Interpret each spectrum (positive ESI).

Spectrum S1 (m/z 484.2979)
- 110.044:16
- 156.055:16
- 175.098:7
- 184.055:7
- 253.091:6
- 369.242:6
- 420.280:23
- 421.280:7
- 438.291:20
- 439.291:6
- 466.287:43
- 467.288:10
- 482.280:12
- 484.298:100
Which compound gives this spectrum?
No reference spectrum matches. Formula candidates: C19H42N5O9+ (76% of fragment height). Losses from the precursor: H2O to 466.287, CH2O2 to 438.291, CH2O2 + H2O to 420.280. Small ions: 156.055 C9H6N3+. Elutes at 3.3 min.

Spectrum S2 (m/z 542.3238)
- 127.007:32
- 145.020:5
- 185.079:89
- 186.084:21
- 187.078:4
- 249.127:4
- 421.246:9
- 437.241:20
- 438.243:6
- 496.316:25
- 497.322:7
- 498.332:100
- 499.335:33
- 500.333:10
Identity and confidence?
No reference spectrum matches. No formula scored well. Losses from the precursor: CO2 to 498.332, CH2O2 to 496.316. Elutes at 3.3 min.

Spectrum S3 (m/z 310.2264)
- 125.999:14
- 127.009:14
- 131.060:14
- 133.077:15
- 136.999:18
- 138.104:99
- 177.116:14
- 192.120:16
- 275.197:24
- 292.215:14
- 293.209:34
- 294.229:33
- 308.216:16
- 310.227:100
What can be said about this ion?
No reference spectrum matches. No formula scored well. Losses from the precursor: H2O to 292.215. Small ions: 131.060 C8H7N2+. Elutes at 3.3 min.

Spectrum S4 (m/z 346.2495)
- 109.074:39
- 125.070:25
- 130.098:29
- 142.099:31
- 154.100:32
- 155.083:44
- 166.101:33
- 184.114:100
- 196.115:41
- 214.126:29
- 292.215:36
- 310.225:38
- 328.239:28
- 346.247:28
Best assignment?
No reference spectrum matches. No formula scored well. Losses from the precursor: H2O to 328.239. Elutes at 3.3 min.

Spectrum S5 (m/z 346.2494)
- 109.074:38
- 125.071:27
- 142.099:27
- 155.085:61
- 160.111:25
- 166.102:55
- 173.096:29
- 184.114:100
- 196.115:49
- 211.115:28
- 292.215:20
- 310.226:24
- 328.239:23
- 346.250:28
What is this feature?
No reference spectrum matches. No formula scored well. Losses from the precursor: H2O to 328.239. Small ions: 155.085 C12H11+. Elutes at 3.4 min.

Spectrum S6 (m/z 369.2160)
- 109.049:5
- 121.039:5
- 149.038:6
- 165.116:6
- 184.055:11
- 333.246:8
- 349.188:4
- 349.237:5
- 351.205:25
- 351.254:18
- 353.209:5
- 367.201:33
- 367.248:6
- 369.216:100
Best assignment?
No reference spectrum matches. No formula scored well. Losses from the precursor: H2O to 351.205. Small ions: 109.049 C3H9O4+. Elutes at 3.5 min.

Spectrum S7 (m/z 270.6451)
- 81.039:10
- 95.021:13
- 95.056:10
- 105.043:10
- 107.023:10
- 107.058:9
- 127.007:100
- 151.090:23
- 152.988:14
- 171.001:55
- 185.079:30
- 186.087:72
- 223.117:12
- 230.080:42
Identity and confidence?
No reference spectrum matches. No formula scored well. Elutes at 3.5 min.

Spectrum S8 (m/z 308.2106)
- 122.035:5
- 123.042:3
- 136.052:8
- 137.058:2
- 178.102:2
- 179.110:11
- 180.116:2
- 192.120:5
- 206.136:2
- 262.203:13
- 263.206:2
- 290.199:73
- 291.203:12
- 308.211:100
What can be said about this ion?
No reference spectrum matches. Formula candidates: C13H31N3O3P+ (59% of fragment height). Losses from the precursor: H2O to 290.199. Elutes at 3.5 min.

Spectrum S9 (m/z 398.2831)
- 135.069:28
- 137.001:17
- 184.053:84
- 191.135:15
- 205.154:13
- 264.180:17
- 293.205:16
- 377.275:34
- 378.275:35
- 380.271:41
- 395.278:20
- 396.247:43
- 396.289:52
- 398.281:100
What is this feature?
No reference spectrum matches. No formula scored well. Losses from the precursor: H2O to 380.271, HF to 378.275. Elutes at 3.6 min.

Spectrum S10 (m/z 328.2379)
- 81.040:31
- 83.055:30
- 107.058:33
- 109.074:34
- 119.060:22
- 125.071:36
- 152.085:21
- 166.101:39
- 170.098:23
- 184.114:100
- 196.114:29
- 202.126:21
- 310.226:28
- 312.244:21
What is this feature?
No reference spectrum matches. No formula scored well. Losses from the precursor: H2O to 310.226. Small ions: 119.060 C7H7N2+. Elutes at 3.6 min.

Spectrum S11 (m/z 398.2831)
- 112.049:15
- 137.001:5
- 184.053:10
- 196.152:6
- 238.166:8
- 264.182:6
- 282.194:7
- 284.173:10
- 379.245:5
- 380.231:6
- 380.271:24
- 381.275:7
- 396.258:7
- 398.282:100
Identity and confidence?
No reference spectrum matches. No formula scored well. Losses from the precursor: H2O to 380.271. Elutes at 3.6 min.

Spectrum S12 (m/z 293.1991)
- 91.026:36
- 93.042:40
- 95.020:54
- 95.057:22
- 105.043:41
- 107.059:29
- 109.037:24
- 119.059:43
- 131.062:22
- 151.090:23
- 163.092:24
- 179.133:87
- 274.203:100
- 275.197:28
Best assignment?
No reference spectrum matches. No formula scored well. Small ions: 119.059 C7H7N2+. Elutes at 3.7 min.

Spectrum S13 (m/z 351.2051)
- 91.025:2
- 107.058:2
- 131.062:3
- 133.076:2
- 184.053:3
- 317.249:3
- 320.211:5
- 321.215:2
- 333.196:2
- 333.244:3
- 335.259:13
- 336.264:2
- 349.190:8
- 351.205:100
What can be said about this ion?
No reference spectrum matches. No formula scored well. Small ions: 133.076 C8H9N2+. Elutes at 3.7 min.

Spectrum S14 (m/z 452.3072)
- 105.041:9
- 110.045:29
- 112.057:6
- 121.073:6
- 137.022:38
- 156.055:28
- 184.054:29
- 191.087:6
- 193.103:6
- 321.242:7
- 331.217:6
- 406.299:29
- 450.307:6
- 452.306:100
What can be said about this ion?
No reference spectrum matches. No formula scored well. Losses from the precursor: CH2O2 to 406.299. Small ions: 156.055 C9H6N3+. Elutes at 3.7 min.

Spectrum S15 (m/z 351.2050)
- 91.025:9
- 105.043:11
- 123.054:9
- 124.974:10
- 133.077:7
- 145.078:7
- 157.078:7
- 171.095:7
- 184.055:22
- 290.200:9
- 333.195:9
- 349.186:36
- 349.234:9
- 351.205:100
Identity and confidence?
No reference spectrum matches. No formula scored well. Losses from the precursor: H2O to 333.195. Elutes at 3.7 min.

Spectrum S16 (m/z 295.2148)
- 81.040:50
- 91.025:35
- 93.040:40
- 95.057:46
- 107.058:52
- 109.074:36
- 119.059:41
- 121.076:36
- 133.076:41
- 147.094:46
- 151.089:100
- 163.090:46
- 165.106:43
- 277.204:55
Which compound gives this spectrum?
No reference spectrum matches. No formula scored well. Losses from the precursor: H2O to 277.204. Small ions: 133.076 C8H9N2+, 121.076 C7H9N2+. Elutes at 3.8 min.

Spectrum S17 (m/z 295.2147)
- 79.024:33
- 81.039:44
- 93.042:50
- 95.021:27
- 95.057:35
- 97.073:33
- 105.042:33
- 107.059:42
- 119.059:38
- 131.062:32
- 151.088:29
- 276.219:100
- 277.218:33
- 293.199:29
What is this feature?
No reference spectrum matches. No formula scored well. Elutes at 3.9 min.

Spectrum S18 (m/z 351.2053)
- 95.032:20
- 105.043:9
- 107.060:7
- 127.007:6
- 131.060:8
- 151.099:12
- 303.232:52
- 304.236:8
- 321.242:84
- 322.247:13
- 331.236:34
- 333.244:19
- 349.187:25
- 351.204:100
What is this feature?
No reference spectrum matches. No formula scored well. Small ions: 131.060 C8H7N2+, 107.060 C6H7N2+. Elutes at 3.9 min.

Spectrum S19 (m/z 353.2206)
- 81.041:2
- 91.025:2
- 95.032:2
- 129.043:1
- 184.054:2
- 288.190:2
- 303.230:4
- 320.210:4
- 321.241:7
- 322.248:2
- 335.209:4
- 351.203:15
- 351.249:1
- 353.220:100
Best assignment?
Tentative composition C20H30N2NaO2+. A better scan would help confirm this. Elutes at 4.0 min.

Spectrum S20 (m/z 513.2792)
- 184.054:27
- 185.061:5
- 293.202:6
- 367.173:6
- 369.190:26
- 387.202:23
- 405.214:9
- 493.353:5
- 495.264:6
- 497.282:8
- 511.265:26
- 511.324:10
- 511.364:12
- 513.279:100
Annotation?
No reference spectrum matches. No formula scored well. Elutes at 4.0 min.

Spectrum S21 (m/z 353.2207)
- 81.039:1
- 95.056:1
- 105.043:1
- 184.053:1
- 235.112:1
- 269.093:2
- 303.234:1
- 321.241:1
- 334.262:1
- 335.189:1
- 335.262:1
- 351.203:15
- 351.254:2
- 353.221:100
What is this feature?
Tentative composition C20H30N2NaO2+. A better scan would help confirm this. Elutes at 4.0 min.

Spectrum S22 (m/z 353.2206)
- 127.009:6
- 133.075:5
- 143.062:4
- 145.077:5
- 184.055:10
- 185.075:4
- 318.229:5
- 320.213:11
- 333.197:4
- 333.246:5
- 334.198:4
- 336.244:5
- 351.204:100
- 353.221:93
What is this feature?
Tentative composition C20H30N2NaO2+. A better scan would help confirm this. Elutes at 4.0 min.

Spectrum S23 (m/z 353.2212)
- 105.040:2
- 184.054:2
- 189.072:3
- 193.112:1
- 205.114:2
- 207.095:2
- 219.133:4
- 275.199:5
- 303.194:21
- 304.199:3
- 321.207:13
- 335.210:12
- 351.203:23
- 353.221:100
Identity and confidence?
Tentative composition C20H30N2NaO2+. A better scan would help confirm this. Elutes at 4.1 min.

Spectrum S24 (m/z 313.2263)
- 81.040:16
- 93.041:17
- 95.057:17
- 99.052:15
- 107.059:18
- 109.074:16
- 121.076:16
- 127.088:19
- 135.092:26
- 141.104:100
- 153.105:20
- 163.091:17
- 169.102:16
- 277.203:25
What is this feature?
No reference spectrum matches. No formula scored well. Losses from the precursor: 2 H2O to 277.203. Small ions: 169.102 C13H13+, 135.092 C8H11N2+, 121.076 C7H9N2+. Elutes at 4.1 min.

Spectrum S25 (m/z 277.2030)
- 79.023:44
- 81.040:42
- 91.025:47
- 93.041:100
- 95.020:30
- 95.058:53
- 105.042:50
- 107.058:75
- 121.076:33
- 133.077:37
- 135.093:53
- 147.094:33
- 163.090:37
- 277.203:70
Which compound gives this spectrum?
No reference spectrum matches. No formula scored well. Small ions: 121.076 C7H9N2+. Elutes at 4.2 min.

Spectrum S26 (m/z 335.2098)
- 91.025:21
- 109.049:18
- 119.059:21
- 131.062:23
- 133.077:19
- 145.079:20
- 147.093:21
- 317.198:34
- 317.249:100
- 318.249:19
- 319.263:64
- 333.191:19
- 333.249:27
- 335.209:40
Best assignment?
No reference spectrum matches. No formula scored well. Losses from the precursor: H2O to 317.198. Small ions: 109.049 C3H9O4+. Elutes at 4.2 min.

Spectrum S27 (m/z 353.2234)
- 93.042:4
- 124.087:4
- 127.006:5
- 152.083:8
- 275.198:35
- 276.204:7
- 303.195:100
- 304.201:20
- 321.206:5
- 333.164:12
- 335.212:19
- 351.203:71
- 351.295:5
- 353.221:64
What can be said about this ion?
Tentative composition C22H29N2O2+. Some main peaks are unassigned, so the spectrum may be mixed. Elutes at 4.2 min.

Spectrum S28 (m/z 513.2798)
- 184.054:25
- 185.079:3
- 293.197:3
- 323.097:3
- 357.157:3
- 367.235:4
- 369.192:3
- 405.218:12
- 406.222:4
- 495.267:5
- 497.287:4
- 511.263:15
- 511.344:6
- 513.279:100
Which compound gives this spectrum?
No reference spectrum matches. No formula scored well. Losses from the precursor: H2O to 495.267. Elutes at 4.2 min.

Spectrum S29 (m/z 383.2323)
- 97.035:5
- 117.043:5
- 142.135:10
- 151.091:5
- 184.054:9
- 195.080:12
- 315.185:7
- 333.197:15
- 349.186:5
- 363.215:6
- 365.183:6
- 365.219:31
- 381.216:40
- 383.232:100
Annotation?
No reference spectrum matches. No formula scored well. Elutes at 4.2 min.

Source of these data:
Organism or sample type: Ramaria araiospora var. araiospora
Mass spectrometer: impact HD
Extract: methanol
Setting: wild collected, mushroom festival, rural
Material: mushroom fruiting body tissue
Data set: Mount Pisgah Mushrooms 2019 Samples
Accession: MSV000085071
